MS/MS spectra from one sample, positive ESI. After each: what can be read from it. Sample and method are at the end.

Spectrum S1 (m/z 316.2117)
102.0913	100	C5H12NO+
316.2115	77	C16H30NO5+ precursor
123.1167	23	C9H15+
149.0596	12	C9H9O2+
150.0630	10
209.0809	9
194.0573	8
197.0809	8
62.0603	6	C2H8NO+
263.0911	6
81.0698	5	C6H9+
281.1020	4
115.0389	4
128.1069	3
Likely formula C16H29NO5 ([M+H]+, ion C16H30NO5+). Class: Fatty Acyls. Estimated probability 0.86. Retention time: 2.2 min.
Chance of each structure for C16H29NO5 [M+H]+: COC(=O)CCC(=O)OCCN1C(C)(C)CC(O)CC1(C)C (0.19) | COC(=O)CCC(=O)OC1CC(C)(C)N(CCO)C(C)(C)C1 (in silico) (0.06) | not listed (0.75)

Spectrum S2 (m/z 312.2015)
91.0542	100	C7H7+
312.2043	70	C13H30NO7+ precursor
89.0597	69	C4H9O2+
101.0598	65	C5H9O2+
266.9116	65
248.9006	60
267.1435	52	C11H23O7+ (C2H7N lost)
103.0753	52	C5H11O2+
211.0753	49
99.0441	46	C5H7O2+
149.0233	45
221.0799	39
103.0388	38	C4H7O3+
147.1017	38	C7H15O3+
Ion formula probably C13H30NO7+. This scan alone may not settle the call. Estimated probability 0.76. Retention time: 2.2 min.

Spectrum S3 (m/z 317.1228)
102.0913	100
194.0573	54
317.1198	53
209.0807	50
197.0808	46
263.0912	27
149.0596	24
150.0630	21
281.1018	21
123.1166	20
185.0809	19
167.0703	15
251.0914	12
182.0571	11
Losses from the precursor: 2 H2O to 281.1018, 3 H2O to 263.0912, C5H8O4 to 185.0809. Small ions: 167.0703 C9H11O3+, 123.1166 C9H15+, 102.0913 C5H12NO+. Retention time: 2.2 min.

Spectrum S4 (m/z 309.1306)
309.1305	100	C14H22NaO6+ precursor
185.0808	30	C9H13O4+
153.0545	9	C8H9O3+
234.9899	7
97.0283	6	C5H5O2+
186.0843	5
69.0336	4	C4H5O+
115.0389	3	C5H7O3+
87.0440	3	C4H7O2+
85.0283	3	C4H5O2+
216.9795	3
198.9685	2
154.0616	2
257.0100	2
Likely formula C14H22O6 ([M+Na]+, ion C14H22NaO6+). Estimated probability 0.81. Retention time: 2.2 min.

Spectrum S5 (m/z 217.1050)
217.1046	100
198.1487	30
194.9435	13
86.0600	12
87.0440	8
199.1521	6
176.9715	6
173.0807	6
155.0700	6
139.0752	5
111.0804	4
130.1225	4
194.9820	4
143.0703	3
Small ions: 173.0807 C8H13O4+, 155.0700 C8H11O3+, 143.0703 C7H11O3+, 86.0600 C4H8NO+. Retention time: 2.2 min.

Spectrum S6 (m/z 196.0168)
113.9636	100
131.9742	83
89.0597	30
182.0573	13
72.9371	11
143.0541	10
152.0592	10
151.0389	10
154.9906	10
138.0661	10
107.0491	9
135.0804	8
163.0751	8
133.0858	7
Probably not a sample metabolite as such: iron adduct ion, FeC6H10N3O+. Estimated probability 0.52. Retention time: 2.2 min.

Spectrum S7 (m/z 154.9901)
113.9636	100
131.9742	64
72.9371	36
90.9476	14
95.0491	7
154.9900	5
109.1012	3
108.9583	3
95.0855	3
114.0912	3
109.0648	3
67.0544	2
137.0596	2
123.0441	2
Reads as inorganic or metal-containing ion. Estimated probability 0.80. Retention time: 2.2 min.

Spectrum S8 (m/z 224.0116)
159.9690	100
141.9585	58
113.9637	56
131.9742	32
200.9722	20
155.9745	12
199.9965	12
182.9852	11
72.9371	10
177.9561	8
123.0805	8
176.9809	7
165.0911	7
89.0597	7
Probably not a sample metabolite as such: iron adduct ion, FeC7H10N3O2+. Estimated probability 0.86. Retention time: 2.3 min.

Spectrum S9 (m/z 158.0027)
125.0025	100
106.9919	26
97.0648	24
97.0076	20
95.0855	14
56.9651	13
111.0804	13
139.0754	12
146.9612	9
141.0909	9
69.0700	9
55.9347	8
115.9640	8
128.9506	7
Unassigned. Retention time: 2.3 min.

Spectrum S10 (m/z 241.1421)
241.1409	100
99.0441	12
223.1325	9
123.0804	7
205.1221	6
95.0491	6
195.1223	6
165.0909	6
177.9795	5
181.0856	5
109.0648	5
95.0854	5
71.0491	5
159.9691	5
Losses from the precursor: H2O to 223.1325, 2 H2O to 205.1221, C6H10O4 to 95.0854. Small ions: 123.0804 C8H11O+, 109.0648 C7H9O+, 99.0441 C5H7O2+, 95.0854 C7H11+, 95.0491 C6H7O+, 71.0491 C4H7O+. Retention time: 2.3 min.

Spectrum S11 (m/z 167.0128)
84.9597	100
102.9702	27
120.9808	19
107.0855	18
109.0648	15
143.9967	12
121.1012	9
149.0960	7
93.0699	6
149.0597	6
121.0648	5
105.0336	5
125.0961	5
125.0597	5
Reads as inorganic or metal-containing ion. This scan alone may not settle the call. Estimated probability 0.78. Retention time: 2.3 min.

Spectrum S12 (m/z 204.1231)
139.9821	100
187.0964	74	C9H15O4+ (NH3 lost)
123.0804	52	C8H11O+ (CH7NO3 lost)
141.0909	27	C8H13O2+ (CH5NO2 lost)
169.0859	26	C9H13O3+ (H2O + NH3 lost)
151.0755	21	C9H11O2+ (2 H2O + NH3 lost)
162.9981	15
106.0498	13
60.0446	12
183.0779	9
95.0855	9	C7H11+
81.0699	9	C6H9+
142.1227	6
99.0804	6	C6H11O+
Likely formula C9H14O4 ([M+NH4]+, ion C9H18NO4+). Estimated probability 0.96. Retention time: 2.3 min.

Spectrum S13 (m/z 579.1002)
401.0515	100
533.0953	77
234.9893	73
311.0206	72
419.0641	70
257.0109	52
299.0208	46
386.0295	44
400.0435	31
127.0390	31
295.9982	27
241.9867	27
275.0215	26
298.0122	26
Losses from the precursor: CH2O2 to 533.0953. Small ions: 127.0390 C6H7O3+. Retention time: 2.3 min.

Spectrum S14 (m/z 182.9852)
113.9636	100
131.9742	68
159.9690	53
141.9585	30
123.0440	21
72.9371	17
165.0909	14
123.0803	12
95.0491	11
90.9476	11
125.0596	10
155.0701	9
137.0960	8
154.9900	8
Probably not a sample metabolite as such: iron adduct ion, FeC5H7N2O2+. This scan alone may not settle the call. Estimated probability 0.92. Retention time: 2.4 min.

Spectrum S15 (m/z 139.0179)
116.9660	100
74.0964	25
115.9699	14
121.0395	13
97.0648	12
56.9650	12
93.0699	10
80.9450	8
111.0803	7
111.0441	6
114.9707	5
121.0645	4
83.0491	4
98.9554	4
Unknown. Retention time: 2.4 min.

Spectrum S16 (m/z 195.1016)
113.9636	100
131.9742	73
195.1017	67	C11H15O3+ precursor
89.0596	48
107.0491	44	C7H7O+ (C4H8O2 lost)
163.0752	40	C10H11O2+ (CH4O lost)
135.0804	35	C9H11O+ (C2H4O2 lost)
167.0702	33	C9H11O3+ (C2H4 lost)
153.0545	28	C8H9O3+ (C3H6 lost)
125.0597	18	C7H9O2+ (C4H6O lost)
152.0593	16
133.0858	14
138.0661	14
143.0540	11
Likely formula C11H14O3 ([M+H]+, ion C11H15O3+). Estimated probability 0.86. Retention time: 2.4 min.

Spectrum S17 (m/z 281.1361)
281.1353	100	C13H22NaO5+ precursor
259.0260	12
263.0905	8
241.0153	6
81.0335	5	C5H5O+
263.1259	4	C13H20NaO4+ (H2O lost)
123.0417	3	C5H8NaO2+
221.0808	3
223.0947	3	C10H16NaO4+ (C3H6O lost)
89.0597	3	C4H9O2+
87.0440	3	C4H7O2+
99.0441	3	C5H7O2+
235.0951	2
181.0848	2	C10H13O3+
Ion formula probably C13H22NaO5+. Possibly formed in the source. Estimated probability 0.60. Retention time: 2.4 min.

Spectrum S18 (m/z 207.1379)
207.1378	100	C13H19O2+ precursor
84.9596	92
184.9692	69
149.0960	65	C10H13O+ (C3H6O lost)
85.0284	64	C4H5O2+
143.9967	61
123.1167	53	C9H15+ (C4H4O2 lost)
95.0855	40	C7H11+
147.1168	33	C11H15+ (C2H4O2 lost)
189.1273	32	C13H17O+ (H2O lost)
123.0804	31	C8H11O+ (C5H8O lost)
102.9702	25
119.0855	24	C9H11+ (C4H8O2 lost)
105.0698	18	C8H9+
Composition C13H19O2+; not identified further. Estimated probability 1.00. Retention time: 2.4 min.

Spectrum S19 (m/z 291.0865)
139.0390	100	C7H7O3+
123.0440	49	C7H7O2+
230.1386	31
165.0546	19	C9H9O3+
147.0441	16	C9H7O2+
291.0857	15	C15H15O6+ precursor
184.1332	11
207.0649	10	C11H11O4+ (C4H4O2 lost)
231.1415	6
140.0424	6
226.9232	5
85.0396	4
212.1282	3
249.0730	3
Likely epicatechin, Oc1cc(O)c2c(c1)OC(c1ccc(O)c(O)c1)C(O)C2 (C15H14O6, [M+H]+). Class: Flavonoids. Estimated probability 0.80. Retention time: 2.4 min.
Chance of each structure for C15H14O6 [M+H]+: epicatechin, Oc1cc(O)c2c(c1)OC(c1ccc(O)c(O)c1)C(O)C2 (0.80) | not listed (0.20)

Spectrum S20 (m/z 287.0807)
177.0674	100	C7H14O3P+
113.0597	47	C6H9O2+
287.0806	41	C9H21O6P2+ precursor
97.0049	11	CH6O3P+
81.0699	7	C6H9+
99.0804	6	C6H11O+
178.0708	4
135.0205	4	C4H8O3P+
89.0597	4
111.0205	3
69.0337	3
86.0964	2
Ion formula probably C9H21O6P2+. Estimated probability 0.59. Retention time: 2.4 min.
Chance of each structure for C9H20O6P2 [M+H]+: CCC1(COP(C)(=O)OC)COP(C)(=O)OC1 (0.24) | COP1(=O)OC(C)(P(=O)(OC)OC)CC1(C)C (0.03) | not listed (0.73)

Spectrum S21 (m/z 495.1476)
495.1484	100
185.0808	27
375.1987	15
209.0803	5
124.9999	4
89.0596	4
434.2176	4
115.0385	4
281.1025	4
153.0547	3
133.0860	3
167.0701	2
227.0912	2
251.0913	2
Small ions: 153.0547 C8H9O3+, 133.0860 C6H13O3+, 115.0385 C5H7O3+, 89.0596 C4H9O2+. Retention time: 2.4 min.

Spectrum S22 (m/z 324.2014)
324.2011	100	C14H30NO7+ precursor
307.1524	32
103.0390	28	C4H7O3+
307.1203	24
283.1515	23
305.1362	21
121.0397	19
194.1179	16	C11H16NO2+
87.0440	14	C4H7O2+
260.0296	13
89.0597	12	C4H9O2+
99.0440	10	C5H7O2+
123.0804	9	C8H11O+
81.0698	9	C6H9+
Ion formula probably C14H30NO7+. Another ion of the same compound would help confirm this. Estimated probability 0.82. Retention time: 2.5 min.

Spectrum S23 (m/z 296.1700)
103.0390	100	C4H7O3+
89.0597	89	C4H9O2+
87.0441	46	C4H7O2+
133.0859	46	C6H13O3+
131.0703	31	C6H11O3+
279.1445	31	C12H23O7+ (NH3 lost)
296.1729	21	C12H26NO7+ precursor
120.0807	20
177.1122	18	C8H17O4+
175.0979	15
269.1595	15	C11H25O7+ (HCN lost)
180.1017	14	C10H14NO2+
147.0653	14	C6H11O4+
59.0494	12	C3H7O+
[M+NH4]+ of C12H22O7; best candidate, uncertain: 1,4,7,10,13,16-hexaoxacyclooctadecan-2-one, O=C1COCCOCCOCCOCCOCCO1. Estimated probability 0.63. Retention time: 2.5 min.
Chance of each structure for C12H22O7 [M+NH4]+: 1,4,7,10,13,16-hexaoxacyclooctadecan-2-one, O=C1COCCOCCOCCOCCOCCO1 (0.63) | not listed (0.37)

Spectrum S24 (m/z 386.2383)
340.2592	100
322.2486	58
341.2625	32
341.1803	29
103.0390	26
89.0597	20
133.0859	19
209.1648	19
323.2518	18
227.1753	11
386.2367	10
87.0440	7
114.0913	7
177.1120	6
Ion formula probably C16H36NO9+. Much of the strong signal is not assigned to this ion. Retention time: 2.5 min.

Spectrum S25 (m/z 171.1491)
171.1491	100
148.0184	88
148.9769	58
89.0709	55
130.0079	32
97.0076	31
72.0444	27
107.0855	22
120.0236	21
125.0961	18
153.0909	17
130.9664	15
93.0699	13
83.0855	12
Ion formula probably C9H19N2O+. This scan alone may not settle the call. Much of the strong signal is not assigned to this ion. Retention time: 2.5 min.

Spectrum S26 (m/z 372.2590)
327.2011	100	C14H31O8+ (C2H7N lost)
89.0597	84	C4H9O2+
133.0859	76	C6H13O3+
103.0389	46	C4H7O3+
177.1120	26	C8H17O4+
372.2586	20	C16H38NO8+ precursor
328.2040	9
147.0651	8	C6H11O4+
279.1439	7
87.0440	7	C4H7O2+
309.1546	6
239.1487	6	C10H23O6+
283.1749	5	C12H27O7+ (C4H11NO lost)
328.1375	5
Likely formula C16H34O8 ([M+NH4]+, ion C16H38NO8+). Estimated probability 0.83. Retention time: 2.5 min.
Chance of each structure for C16H34O8 [M+NH4]+: CCOCCOCCOCCOCCOCCOCCOCCO (0.13) | not listed (0.87)

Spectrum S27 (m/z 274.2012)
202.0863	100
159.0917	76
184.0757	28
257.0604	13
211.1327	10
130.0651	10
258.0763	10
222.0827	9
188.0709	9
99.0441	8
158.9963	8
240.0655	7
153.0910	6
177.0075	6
Ion formula probably C14H28NO4+. This scan alone may not settle the call. Much of the strong signal is not assigned to this ion. Retention time: 2.5 min.

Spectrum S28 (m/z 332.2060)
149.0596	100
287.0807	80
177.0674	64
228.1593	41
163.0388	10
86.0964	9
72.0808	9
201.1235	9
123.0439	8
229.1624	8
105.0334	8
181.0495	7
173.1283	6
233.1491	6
Ion formula probably C16H30NO6+. This scan alone may not settle the call. Much of the strong signal is not assigned to this ion. Retention time: 2.5 min.

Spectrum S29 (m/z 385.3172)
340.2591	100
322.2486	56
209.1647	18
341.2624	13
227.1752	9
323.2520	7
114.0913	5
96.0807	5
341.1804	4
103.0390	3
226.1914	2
Formula candidates: C20H41N4O3+ (score 0.66, explains 78%). The first would be C20H40N4O3 as [M+H]+. Under C20H41N4O3+: main product ions: 340.2591 C18H34N3O3+, 322.2486 C18H32N3O2+, 227.1752 C12H23N2O2+, 209.1647 C12H21N2O+, 114.0913 C6H12NO+, 96.0807 C6H10N+. Losses from the precursor: C2H7N to 340.2591. Retention time: 2.5 min.

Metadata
Source given for the study: built environment
Instrument: Q Exactive
Study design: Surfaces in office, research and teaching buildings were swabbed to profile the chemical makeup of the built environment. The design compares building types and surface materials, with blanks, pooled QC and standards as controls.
Material: cloth surface swab
Surface location: couch_Rarmrest
Extract: 50% ethanol
Setting: office building
Method: C18 positive ESI Q Exactive Plus
Data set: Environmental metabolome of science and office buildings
Keywords: built environment
